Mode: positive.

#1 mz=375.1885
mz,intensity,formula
97.026,11,
129.104,12,
136.062,100,C4H10NO4+
137.066,19,
143.119,9,C7H15N2O+
147.116,11,C11H15+
177.096,8,C5H13N4O3+ loss of C10H14O4
183.111,9,C9H15N2O2+ loss of C6H12N2O5
187.071,11,C7H11N2O4+ loss of C8H16N2O3
187.110,14,C13H15O+ loss of C2H12N4O6
199.074,8,C13H11O2+ loss of C2H16N4O5
201.084,10,
217.107,9,C10H17O5+ loss of C5H10N4O2
263.091,8,
Assignment: Tentative composition C15H27N4O7+. This spectrum alone may not be enough to confirm it. RT 1.2 min.

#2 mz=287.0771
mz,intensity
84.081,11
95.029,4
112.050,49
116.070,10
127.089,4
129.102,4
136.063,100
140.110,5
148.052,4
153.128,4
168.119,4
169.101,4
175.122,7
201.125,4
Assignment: Small ions: 116.070 C5H10NO2+, 84.081 C5H10N+. RT 2.0 min.

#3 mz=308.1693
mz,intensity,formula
84.083,9,
97.029,13,C5H5O2+
98.094,9,
110.035,21,
110.070,10,
119.035,9,C4H7O4+ loss of C9H19NO3
135.028,28,C4H7O5+ loss of C9H19NO2
136.062,100,C4H10NO4+ loss of C9H16O3
146.116,8,C7H16NO2+ loss of C6H10O5
152.058,71,
153.043,28,
164.112,8,
170.117,8,C9H16NO2+ loss of C4H10O5
230.137,22,C11H20NO4+ loss of C2H6O3
Assignment: Tentative composition C13H26NO7+. This scan alone may not settle the call. RT 2.2 min.

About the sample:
Sample origin: Mus musculus
Acquired on: maXis
Study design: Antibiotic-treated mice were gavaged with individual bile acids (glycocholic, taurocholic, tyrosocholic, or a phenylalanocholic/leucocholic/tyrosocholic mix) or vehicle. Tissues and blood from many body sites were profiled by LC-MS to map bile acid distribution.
Sample metadata: treatment: gavage of phenylalanocholic, leucocholic and tyrosocholic acid mix; extract: methanol-water (7:3); method: C18 reverse phase, ESI positive, maXis Impact HD; health: healthy; background: antibiotic treated (ampicillin, vancomycin, neomycin, metronidazole); material: duodenum
Title: Antibiotic Mice All Tissue
Accession: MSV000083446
